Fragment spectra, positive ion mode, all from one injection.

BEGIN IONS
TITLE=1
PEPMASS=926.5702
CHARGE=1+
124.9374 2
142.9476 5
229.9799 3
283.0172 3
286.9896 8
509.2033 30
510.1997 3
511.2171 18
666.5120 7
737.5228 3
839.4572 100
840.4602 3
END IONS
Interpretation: Ion formula probably C49H85NO13P+. Another ion of the same compound would help confirm this. RT 41.7 min.

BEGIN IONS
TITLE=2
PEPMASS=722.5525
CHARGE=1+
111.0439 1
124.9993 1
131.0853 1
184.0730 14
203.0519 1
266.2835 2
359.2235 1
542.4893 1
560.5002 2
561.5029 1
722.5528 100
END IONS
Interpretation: Candidate ion formulas, none certain: C40H77NNaO8+, score 0.23. Mass differences fit C6H10O5 to 560.5002. RT 41.7 min.

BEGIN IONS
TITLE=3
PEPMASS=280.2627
95.0855 16 C7H11+ (C11H23NO lost)
109.1011 16 C8H13+ (C10H21NO lost)
114.0912 9 C6H12NO+ (C12H22 lost)
121.1011 8 C9H13+ (C9H21NO lost)
123.1167 12 C9H15+ (C9H19NO lost)
128.1068 8 C7H14NO+ (C11H20 lost)
135.1167 9 C10H15+ (C8H19NO lost)
147.1166 8 C11H15+ (C7H19NO lost)
149.1323 10 C11H17+ (C7H17NO lost)
151.1479 8 C11H19+ (C7H15NO lost)
161.1323 8
163.1479 8 C12H19+ (C6H15NO lost)
165.1635 10 C12H21+ (C6H13NO lost)
175.1479 8
179.1792 9 C13H23+ (C5H11NO lost)
245.2260 66 C18H29+ (H2O + NH3 lost)
263.2367 90 C18H31O+ (NH3 lost)
280.2630 100 precursor
END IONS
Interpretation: A weak lead: FA 18:2 amide, C18H33NO, [M+H]+. Confidence 0.69. RT 41.6 min.

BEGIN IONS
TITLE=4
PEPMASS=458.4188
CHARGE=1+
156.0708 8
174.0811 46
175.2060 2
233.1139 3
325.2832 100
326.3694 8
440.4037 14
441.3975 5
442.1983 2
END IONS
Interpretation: The ion is C27H56NO4+. A better scan would help confirm this. Much of the strong signal is not assigned to this ion. RT 41.4 min.

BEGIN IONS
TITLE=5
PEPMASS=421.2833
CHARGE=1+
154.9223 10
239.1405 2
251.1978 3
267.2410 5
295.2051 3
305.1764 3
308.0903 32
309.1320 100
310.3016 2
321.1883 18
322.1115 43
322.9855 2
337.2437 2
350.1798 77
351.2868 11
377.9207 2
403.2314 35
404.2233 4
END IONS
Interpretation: The ion is C27H37N2O2+. A better scan would help confirm this. RT 41.2 min.

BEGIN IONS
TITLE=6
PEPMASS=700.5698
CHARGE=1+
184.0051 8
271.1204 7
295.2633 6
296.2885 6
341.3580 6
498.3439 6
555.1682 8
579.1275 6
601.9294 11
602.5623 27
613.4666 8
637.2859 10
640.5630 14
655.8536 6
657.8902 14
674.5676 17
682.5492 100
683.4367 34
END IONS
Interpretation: Ion formula probably C40H78NO8+. RT 41.4 min.

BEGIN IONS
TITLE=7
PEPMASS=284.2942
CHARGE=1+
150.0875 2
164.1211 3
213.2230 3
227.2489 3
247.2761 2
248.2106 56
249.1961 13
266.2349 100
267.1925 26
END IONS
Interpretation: Ion formula probably C18H38NO+. Much of the strong signal is not assigned to this ion. RT 41.5 min.

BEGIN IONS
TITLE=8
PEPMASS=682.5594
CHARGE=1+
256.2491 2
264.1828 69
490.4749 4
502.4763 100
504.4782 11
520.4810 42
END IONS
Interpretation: The ion is C40H76NO7+. A better scan would help confirm this. RT 41.3 min.

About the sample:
Sample origin: Mus musculus
MS platform: LTQ Orbitrap Velos
Material: brain cortex
Method: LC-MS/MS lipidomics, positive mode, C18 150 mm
Strain: C57BL/6J
Treatment: West Nile virus E218A mutant
Time: 2 days
Extract: MPLEx chloroform/methanol, lipid phase
Data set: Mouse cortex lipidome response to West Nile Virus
